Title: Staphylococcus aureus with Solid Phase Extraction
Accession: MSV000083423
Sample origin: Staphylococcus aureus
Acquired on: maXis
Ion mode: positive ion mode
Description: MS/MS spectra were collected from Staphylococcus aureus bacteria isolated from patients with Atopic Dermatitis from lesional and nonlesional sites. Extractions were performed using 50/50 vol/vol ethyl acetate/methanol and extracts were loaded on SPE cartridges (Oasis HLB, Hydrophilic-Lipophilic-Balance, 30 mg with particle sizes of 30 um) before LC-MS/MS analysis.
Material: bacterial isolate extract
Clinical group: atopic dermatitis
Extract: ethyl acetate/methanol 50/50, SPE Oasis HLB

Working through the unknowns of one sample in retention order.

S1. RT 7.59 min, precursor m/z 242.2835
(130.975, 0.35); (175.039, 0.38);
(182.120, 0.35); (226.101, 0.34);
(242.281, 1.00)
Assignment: Ion formula probably C16H36N+.

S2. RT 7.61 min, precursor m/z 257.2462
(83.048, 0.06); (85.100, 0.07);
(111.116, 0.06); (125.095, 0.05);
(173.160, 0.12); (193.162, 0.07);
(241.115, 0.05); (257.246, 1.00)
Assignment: Ion formula probably C16H33O2+. Confidence 0.72.
Peaks:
m/z 83.048 C5H7O+
m/z 85.100 C6H13+
m/z 111.116 C8H15+
m/z 125.095 C8H13O+
m/z 257.246 C16H33O2+ precursor

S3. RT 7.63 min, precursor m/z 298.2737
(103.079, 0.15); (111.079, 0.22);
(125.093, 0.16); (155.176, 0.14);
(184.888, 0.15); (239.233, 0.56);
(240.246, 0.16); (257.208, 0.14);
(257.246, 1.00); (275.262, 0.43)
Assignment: The ion is C18H36NO2+. Much of the strong signal is not assigned to this ion.

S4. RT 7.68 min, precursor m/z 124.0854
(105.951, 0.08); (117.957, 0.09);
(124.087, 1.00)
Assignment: Ion formula probably C6H10N3+. This scan alone may not settle the call.

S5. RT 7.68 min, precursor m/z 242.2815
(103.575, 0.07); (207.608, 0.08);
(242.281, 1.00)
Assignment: Ion formula probably C16H36N+. This scan alone may not settle the call.

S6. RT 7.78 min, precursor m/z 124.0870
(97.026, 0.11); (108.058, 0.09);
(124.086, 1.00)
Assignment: Ion formula probably C6H10N3+. This scan alone may not settle the call.

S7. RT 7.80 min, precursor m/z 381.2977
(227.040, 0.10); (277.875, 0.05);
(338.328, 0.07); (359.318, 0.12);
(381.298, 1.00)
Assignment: The ion is C21H42NaO4+. Another ion of the same compound would help confirm this.

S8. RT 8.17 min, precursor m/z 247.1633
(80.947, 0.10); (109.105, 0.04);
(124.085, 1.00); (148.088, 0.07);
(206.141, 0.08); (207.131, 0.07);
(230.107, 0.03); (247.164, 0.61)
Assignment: Ion formula probably C12H19N6+. Confidence 0.85.
Peaks:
m/z 124.085 C6H10N3+
m/z 206.141 C10H16N5+ loss of C2H3N
m/z 247.164 C12H19N6+ precursor
